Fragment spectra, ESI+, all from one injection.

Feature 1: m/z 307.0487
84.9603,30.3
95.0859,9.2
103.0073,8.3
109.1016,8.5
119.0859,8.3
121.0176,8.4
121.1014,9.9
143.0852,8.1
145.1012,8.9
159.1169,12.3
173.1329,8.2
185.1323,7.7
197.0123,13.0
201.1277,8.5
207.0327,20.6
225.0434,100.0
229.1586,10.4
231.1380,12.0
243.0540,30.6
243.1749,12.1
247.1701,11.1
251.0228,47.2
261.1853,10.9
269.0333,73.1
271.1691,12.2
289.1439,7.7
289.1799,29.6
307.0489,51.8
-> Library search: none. Formula: undetermined. Low-mass fragments fit 121.1014 C9H13+, 119.0859 C9H11+, 109.1016 C8H13+, 95.0859 C7H11+. Observed at 8.9 min.

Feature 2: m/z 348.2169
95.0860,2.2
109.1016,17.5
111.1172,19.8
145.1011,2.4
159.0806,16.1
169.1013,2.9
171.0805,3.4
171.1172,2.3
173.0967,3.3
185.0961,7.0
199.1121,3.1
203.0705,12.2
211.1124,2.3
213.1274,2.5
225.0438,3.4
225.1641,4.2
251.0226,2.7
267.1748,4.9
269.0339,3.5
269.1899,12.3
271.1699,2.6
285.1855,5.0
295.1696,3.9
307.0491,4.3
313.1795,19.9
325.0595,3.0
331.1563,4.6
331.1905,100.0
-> Likely formula C20H26O4 ([M+NH4]+, ion C20H30NO4+). Observed at 8.9 min.

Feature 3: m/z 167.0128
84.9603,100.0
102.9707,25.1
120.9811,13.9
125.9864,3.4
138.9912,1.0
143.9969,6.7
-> Likely inorganic or metal-containing ion. Observed at 9.0 min.

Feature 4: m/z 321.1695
81.0707,30.3 (C6H9+)
95.0862,51.4 (C7H11+)
109.1017,38.7 (C8H13+)
119.0857,35.8 (C9H11+)
121.1014,32.2 (C9H13+)
131.0859,32.0 (C10H11+ (loss of C8H14O5))
133.1014,43.1 (C10H13+ (loss of C8H12O5))
137.0964,31.0 (C9H13O+ (loss of C9H12O4))
139.0758,30.6 (C8H11O2+ (loss of C10H14O3))
145.1009,35.7
147.1170,29.8 (C11H15+ (loss of C7H10O5))
157.1013,38.2
159.1170,41.9 (C12H15+ (loss of C6H10O5))
161.0960,32.5 (C11H13O+ (loss of C7H12O4))
171.1168,30.4 (C13H15+ (loss of C5H10O5))
173.1325,37.9 (C13H17+ (loss of C5H8O5))
175.1120,31.4 (C12H15O+ (loss of C6H10O4))
201.1266,40.7
215.1428,45.6 (C15H19O+ (loss of C3H6O4))
219.1377,39.3 (C14H19O2+ (loss of C4H6O3))
229.1224,30.4 (C15H17O2+ (loss of C3H8O3))
257.1541,40.7 (C17H21O2+ (loss of CH2O2 + H2O))
275.1660,30.4 (C17H23O3+ (loss of CH2O2))
275.2006,31.1
285.1852,37.6
303.1595,83.3 (C18H23O4+ (loss of H2O))
303.1952,66.5
321.1700,100.0 (precursor)
-> Likely formula C18H24O5 ([M+H]+, ion C18H25O5+). Observed at 9.0 min.

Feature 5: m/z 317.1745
81.0704,17.1 (C6H9+)
95.0862,17.3 (C7H11+)
107.0861,16.5 (C8H11+)
119.0858,18.9 (C9H11+ (loss of C10H14O4))
133.1016,14.1 (C10H13+ (loss of C9H12O4))
147.0806,15.6 (C10H11O+ (loss of C9H14O3))
157.1012,24.0
159.1172,15.6 (C12H15+ (loss of C7H10O4))
171.1163,16.6
173.0968,15.4
173.1329,14.3 (C13H17+ (loss of C6H8O4))
183.1174,16.0 (C14H15+ (loss of C5H10O4))
185.1324,16.7 (C14H17+ (loss of C5H8O4))
197.1322,20.8 (C15H17+ (loss of C4H8O4))
211.1483,17.6 (C16H19+ (loss of C3H6O4))
215.1066,16.5 (C14H15O2+ (loss of C5H10O2))
219.1140,21.6
225.1285,13.5 (C16H17O+ (loss of C3H8O3))
239.1422,18.3
243.1384,18.0 (C16H19O2+ (loss of C3H6O2))
253.1589,15.1 (C18H21O+ (loss of CH2O2 + H2O))
257.1538,24.0 (C17H21O2+ (loss of C2H4O2))
271.1701,49.3 (C18H23O2+ (loss of CH2O2))
281.1541,13.6 (C19H21O2+ (loss of 2 H2O))
299.1286,15.5
299.1647,49.8 (C19H23O3+ (loss of H2O))
299.2006,23.9
317.1750,100.0 (precursor)
-> Likely formula C19H24O4 ([M+H]+, ion C19H25O4+). Observed at 9.0 min.

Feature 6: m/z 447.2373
81.0703,9.2 (C6H9+)
93.0703,9.8 (C7H9+)
95.0496,7.1 (C6H7O+)
95.0859,11.6 (C7H11+)
105.0703,7.2 (C8H9+)
107.0860,10.7 (C8H11+)
109.1014,7.6 (C8H13+)
119.0859,10.0 (C9H11+)
121.1016,11.1 (C9H13+)
123.0806,8.4 (C8H11O+)
123.1170,7.5 (C9H15+)
133.1015,10.3 (C10H13+)
135.0809,7.5 (C9H11O+)
137.0963,6.8 (C9H13O+)
145.1011,10.9
147.1170,10.3 (C11H15+)
151.1122,7.0 (C10H15O+)
157.1012,8.1
159.1177,8.1 (C12H15+)
173.0962,7.7
177.0914,7.6 (C11H13O2+)
187.1124,7.0 (C13H15O+)
189.0910,6.8 (C12H13O2+)
323.1995,7.3
403.2467,45.8
411.2131,16.7
429.2309,9.9
447.2411,100.0 (precursor)
-> Likely formula C25H34O7 ([M+H]+, ion C25H35O7+). Observed at 9.0 min.

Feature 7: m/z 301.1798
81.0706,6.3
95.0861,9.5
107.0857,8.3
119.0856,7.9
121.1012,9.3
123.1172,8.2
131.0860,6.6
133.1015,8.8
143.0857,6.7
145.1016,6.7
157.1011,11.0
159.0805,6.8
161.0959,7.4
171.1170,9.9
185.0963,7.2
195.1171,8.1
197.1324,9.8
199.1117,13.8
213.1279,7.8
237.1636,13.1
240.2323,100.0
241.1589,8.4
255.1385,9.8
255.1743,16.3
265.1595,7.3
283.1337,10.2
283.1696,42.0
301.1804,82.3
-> Ion formula C19H25O3+; adduct and structure open. Observed at 9.1 min.

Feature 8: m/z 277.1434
93.0706,36.3 (C7H9+ (loss of C9H12O4))
105.0705,48.8 (C8H9+ (loss of C8H12O4))
107.0858,49.0 (C8H11+ (loss of C8H10O4))
109.1017,30.1 (C8H13+ (loss of C8H8O4))
121.1011,42.6 (C9H13+ (loss of C7H8O4))
131.0856,51.8 (C10H11+ (loss of C6H10O4))
133.1010,40.0 (C10H13+ (loss of C6H8O4))
145.1014,31.4
147.1165,38.5 (C11H15+ (loss of C5H6O4))
157.1011,45.3
159.1168,38.7 (C12H15+ (loss of C4H6O4))
161.0968,43.2 (C11H13O+ (loss of C5H8O3))
171.1177,35.9 (C13H15+ (loss of C3H6O4))
173.1328,41.8 (C13H17+ (loss of C3H4O4))
175.1120,46.2 (C12H15O+ (loss of C4H6O3))
189.1280,35.9 (C13H17O+ (loss of C3H4O3))
199.1124,34.2 (C14H15O+ (loss of C2H6O3))
203.1061,43.3
213.1282,34.4 (C15H17O+ (loss of CH2O2 + H2O))
217.1216,71.8
217.1592,36.5
231.1377,84.1
231.1738,50.9
235.1692,100.0
241.1221,31.3
259.1313,74.3
259.1719,69.9
277.1454,80.7 (precursor)
-> Ion formula C16H21O4+; adduct and structure open. Observed at 9.1 min.

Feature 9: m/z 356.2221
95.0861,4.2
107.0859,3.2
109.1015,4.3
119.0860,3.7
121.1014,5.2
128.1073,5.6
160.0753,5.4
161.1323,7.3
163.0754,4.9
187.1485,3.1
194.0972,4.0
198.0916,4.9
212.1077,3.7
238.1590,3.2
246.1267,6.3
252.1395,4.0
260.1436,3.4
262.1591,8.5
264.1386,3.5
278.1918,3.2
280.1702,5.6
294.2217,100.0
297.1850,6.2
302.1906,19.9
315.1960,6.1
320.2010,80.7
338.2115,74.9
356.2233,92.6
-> Ion formula C22H30NO3+; adduct and structure open. Observed at 9.1 min.

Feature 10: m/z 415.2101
81.0706,9.8 (C6H9+)
93.0704,7.8 (C7H9+)
95.0862,9.1 (C7H11+)
105.0704,7.1 (C8H9+)
107.0861,8.2 (C8H11+)
109.0652,7.2 (C7H9O+)
109.1019,7.5 (C8H13+)
119.0861,9.1 (C9H11+)
121.1017,7.9 (C9H13+)
123.0812,5.9 (C8H11O+)
131.0860,7.1 (C10H11+)
133.1017,12.3 (C10H13+)
143.0859,6.4 (C11H11+)
145.1018,8.6
157.1021,6.7
159.1172,7.7 (C12H15+)
161.0964,7.2 (C11H13O+)
171.1172,7.5 (C13H15+)
173.0966,7.5
187.1480,6.5 (C14H19+)
195.1176,6.4 (C15H15+)
197.1333,7.2 (C15H17+)
309.1857,6.2 (C21H25O2+ (loss of C3H6O4))
351.1966,7.9 (C23H27O3+ (loss of CH2O2 + H2O))
369.2034,26.7
397.1985,7.8
397.2388,9.1
415.2110,100.0 (precursor)
-> Ion formula probably C24H31O6+. This scan alone may not settle the call. Observed at 9.2 min.

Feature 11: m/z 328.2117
95.0497,7.2 (C6H7O+)
109.0648,6.3 (C7H9O+)
109.1017,7.0 (C8H13+)
111.0810,5.5 (C7H11O+)
121.1014,5.6 (C9H13+)
133.1012,6.5 (C10H13+ (loss of C7H17NO5))
139.0392,68.8 (C7H7O3+ (loss of C10H23NO2))
145.1014,5.6
147.1168,6.7 (C11H15+ (loss of C6H15NO5))
149.0964,15.5 (C10H13O+ (loss of C7H17NO4))
157.1012,6.6
158.1180,6.3 (C8H16NO2+ (loss of C9H14O3))
159.1167,6.8 (C12H15+ (loss of C5H15NO5))
161.0964,7.3 (C11H13O+ (loss of C6H17NO4))
163.1118,5.8 (C11H15O+ (loss of C6H15NO4))
173.1331,5.7 (C13H17+ (loss of C4H13NO5))
181.0496,100.0
191.1073,13.3
199.0601,85.0 (C9H11O5+ (loss of C8H19N))
209.1167,28.5
233.1516,6.0
237.1113,5.5
247.1694,9.1 (C16H23O2+ (loss of CH7NO3))
265.1793,7.6
279.1238,8.3
293.1747,12.9
293.2077,7.2
310.1837,8.5
-> Likely formula C17H26O5 ([M+NH4]+, ion C17H30NO5+). Observed at 9.2 min.

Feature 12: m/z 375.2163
81.0705,24.9 (C6H9+)
95.0495,19.9 (C6H7O+)
95.0860,22.7 (C7H11+)
105.0703,21.5 (C8H9+)
107.0860,26.5 (C8H11+)
109.0652,27.6 (C7H9O+)
109.1015,19.5 (C8H13+)
133.1017,21.7 (C10H13+)
143.0857,20.4 (C11H11+)
145.1015,28.1
157.1014,21.6
159.1169,19.0 (C12H15+)
161.0964,20.9 (C11H13O+)
163.1123,19.3 (C11H15O+)
171.1171,23.9 (C13H15+)
173.0963,20.8
183.1170,20.0 (C14H15+ (loss of C8H16O5))
225.1271,22.0
297.1490,18.9 (C19H21O3+ (loss of C3H10O2))
297.1847,19.3
311.2000,38.1
315.1963,21.9 (C20H27O3+ (loss of C2H4O2))
329.2099,21.7
339.1960,30.2 (C22H27O3+ (loss of 2 H2O))
343.1529,37.7
357.1683,27.0
357.2059,50.1
375.2158,100.0 (precursor)
-> Ion formula C22H31O5+; adduct and structure open. Observed at 9.2 min.

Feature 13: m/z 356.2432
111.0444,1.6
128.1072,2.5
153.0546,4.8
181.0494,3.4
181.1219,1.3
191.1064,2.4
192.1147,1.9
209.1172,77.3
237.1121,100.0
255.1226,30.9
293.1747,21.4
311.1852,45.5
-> Likely formula C19H30O5 ([M+NH4]+, ion C19H34NO5+). Observed at 9.2 min.

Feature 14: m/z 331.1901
93.0704,11.8 (C7H9+)
95.0861,12.6 (C7H11+)
105.0702,12.2 (C8H9+)
107.0860,15.5 (C8H11+)
119.0858,15.3 (C9H11+)
131.0858,12.3 (C10H11+)
133.1015,12.3 (C10H13+ (loss of C10H14O4))
145.1013,17.4
149.0967,11.5 (C10H13O+ (loss of C10H14O3))
157.1006,15.3
159.1171,18.2 (C12H15+ (loss of C8H12O4))
161.0959,17.4 (C11H13O+ (loss of C9H14O3))
169.1008,14.7 (C13H13+ (loss of C7H14O4))
171.1171,14.5 (C13H15+ (loss of C7H12O4))
173.0957,15.6
183.1176,14.3 (C14H15+ (loss of C6H12O4))
185.1326,11.5 (C14H17+ (loss of C6H10O4))
187.1124,12.8 (C13H15O+ (loss of C7H12O3))
197.1330,13.4 (C15H17+ (loss of C5H10O4))
211.1124,11.4 (C15H15O+ (loss of C5H12O3))
253.1601,14.8 (C18H21O+ (loss of C2H6O3))
267.1750,28.9 (C19H23O+ (loss of CH2O2 + H2O))
271.1689,34.7
285.1853,28.3 (C19H25O2+ (loss of CH2O2))
295.1698,12.9 (C20H23O2+ (loss of 2 H2O))
313.1443,14.6
313.1796,77.7
331.1903,100.0 (precursor)
-> Ion formula C20H27O4+; adduct and structure open. Observed at 9.2 min.

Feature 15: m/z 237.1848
93.0707,14.3 (C7H9+ (loss of C8H16O2))
95.0860,17.1 (C7H11+ (loss of C8H14O2))
107.0860,22.0 (C8H11+ (loss of C7H14O2))
109.1015,28.1 (C8H13+ (loss of C7H12O2))
111.0444,18.4 (C6H7O2+ (loss of C9H18))
111.0807,14.5 (C7H11O+ (loss of C8H14O))
119.0857,15.5 (C9H11+ (loss of C6H14O2))
121.1015,36.1 (C9H13+ (loss of C6H12O2))
125.0599,11.5 (C7H9O2+ (loss of C8H16))
133.1014,14.4 (C10H13+ (loss of C5H12O2))
135.1169,15.6 (C10H15+ (loss of C5H10O2))
137.0961,25.2 (C9H13O+ (loss of C6H12O))
145.1013,12.3
151.1117,15.5 (C10H15O+ (loss of C5H10O))
153.0547,23.6
159.1173,15.7 (C12H15+ (loss of C3H10O2))
161.1326,17.7 (C12H17+ (loss of C3H8O2))
163.1117,14.2 (C11H15O+ (loss of C4H10O))
177.1275,22.7 (C12H17O+ (loss of C3H8O))
177.1635,15.9 (C13H21+ (loss of C2H4O2))
179.1430,24.1 (C12H19O+ (loss of C3H6O))
181.1220,13.8 (C11H17O2+ (loss of C4H8))
191.1064,24.4
201.1637,15.9 (C15H21+ (loss of 2 H2O))
205.1233,11.3
209.1170,100.0
219.1742,31.2 (C15H23O+ (loss of H2O))
237.1839,45.3 (precursor)
-> Ion formula C15H25O2+; adduct and structure open. Observed at 9.3 min.

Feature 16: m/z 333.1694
95.0860,8.5 (C7H11+)
98.9846,12.3
107.0860,12.1 (C8H11+)
109.1015,8.5 (C8H13+)
119.0858,9.6 (C9H11+)
121.1013,9.3 (C9H13+)
157.1012,11.6
159.1169,12.3 (C12H15+ (loss of C7H10O5))
171.1168,12.3 (C13H15+ (loss of C6H10O5))
173.1327,10.5 (C13H17+ (loss of C6H8O5))
185.1328,12.3 (C14H17+ (loss of C5H8O5))
199.1115,8.9 (C14H15O+ (loss of C5H10O4))
213.1277,17.3 (C15H17O+ (loss of C4H8O4))
217.1220,8.4
231.1390,9.2 (C15H19O2+ (loss of C4H6O3))
241.1220,13.5
241.1584,11.1
255.1741,9.2
259.1332,17.3 (C16H19O3+ (loss of C3H6O2))
269.1547,13.0 (C18H21O2+ (loss of CH2O2 + H2O))
269.1871,9.6
273.1851,17.8
287.1646,11.8 (C18H23O3+ (loss of CH2O2))
287.2008,11.6
297.1850,11.6
315.1590,32.3
315.1958,24.7
333.1688,100.0 (precursor)
-> Ion formula C19H25O5+; adduct and structure open. This scan alone may not settle the call. Observed at 9.3 min.

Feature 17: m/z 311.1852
81.0705,1.9
83.0497,2.1
95.0859,1.9
107.0855,1.9
109.1015,3.0
111.0444,4.7 (C6H7O2+)
111.0806,1.9
119.0856,2.2
121.1014,2.4
123.0803,1.9
125.0598,2.6
131.0855,2.3
133.1012,2.6
137.0961,1.7
149.0963,3.8
153.0548,9.3 (C8H9O3+ (loss of C9H18O2))
159.1168,1.8
161.0959,1.8
163.1116,1.9
177.0912,2.5
181.0496,4.4 (C9H9O4+ (loss of C8H18O))
181.1218,3.1
191.1065,6.2 (C12H15O2+ (loss of C5H12O3))
209.1172,100.0 (C12H17O3+ (loss of C5H10O2))
227.1065,2.2
237.1121,72.4 (C13H17O4+ (loss of C4H10O))
255.1228,13.7 (C13H19O5+ (loss of C4H8))
293.1745,5.2
-> Likely formula C17H26O5 ([M+H]+, ion C17H27O5+). Observed at 9.3 min.

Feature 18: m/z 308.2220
81.0705,12.1 (C6H9+)
85.0655,39.7 (C5H9O+)
105.0703,10.5 (C8H9+)
107.0861,15.8 (C8H11+)
119.0859,36.5 (C9H11+ (loss of C9H19NO3))
121.1015,16.0 (C9H13+ (loss of C9H17NO3))
133.1014,59.5 (C10H13+ (loss of C8H17NO3))
145.1013,13.3
157.1014,12.2
159.1171,17.3 (C12H15+ (loss of C6H15NO3))
171.1167,17.6
173.1327,72.4 (C13H17+ (loss of C5H13NO3))
185.1324,14.7
187.1481,12.2 (C14H19+ (loss of C4H11NO3))
191.1433,13.6 (C13H19O+ (loss of C5H11NO2))
213.1281,10.8 (C15H17O+ (loss of C3H13NO2))
213.1634,40.0
215.1435,39.2 (C15H19O+ (loss of C3H11NO2))
217.1228,11.2
231.1742,29.6 (C16H23O+ (loss of C2H7NO2))
233.1540,41.5 (C15H21O2+ (loss of C3H9NO))
245.1539,13.7 (C16H21O2+ (loss of C2H9NO))
255.1742,23.3
273.1500,12.7
273.1847,100.0
290.1830,19.4
291.1594,35.3
291.1958,50.4 (C18H27O3+ (loss of NH3))
-> Likely formula C18H26O3 ([M+NH4]+, ion C18H30NO3+). Observed at 9.3 min.

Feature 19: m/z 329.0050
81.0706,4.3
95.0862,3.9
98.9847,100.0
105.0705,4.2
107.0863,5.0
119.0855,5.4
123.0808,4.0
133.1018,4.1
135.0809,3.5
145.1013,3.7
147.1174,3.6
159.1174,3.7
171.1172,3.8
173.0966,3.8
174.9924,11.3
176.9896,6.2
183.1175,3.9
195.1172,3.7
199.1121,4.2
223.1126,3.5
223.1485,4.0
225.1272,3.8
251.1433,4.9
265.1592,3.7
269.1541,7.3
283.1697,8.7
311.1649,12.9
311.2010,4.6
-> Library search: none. Formula: undetermined. Low-mass fragments fit 119.0855 C9H11+, 107.0863 C8H11+. Observed at 9.3 min.

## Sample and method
Source given for the study: environmental samples
MS platform: Q Exactive
Preparation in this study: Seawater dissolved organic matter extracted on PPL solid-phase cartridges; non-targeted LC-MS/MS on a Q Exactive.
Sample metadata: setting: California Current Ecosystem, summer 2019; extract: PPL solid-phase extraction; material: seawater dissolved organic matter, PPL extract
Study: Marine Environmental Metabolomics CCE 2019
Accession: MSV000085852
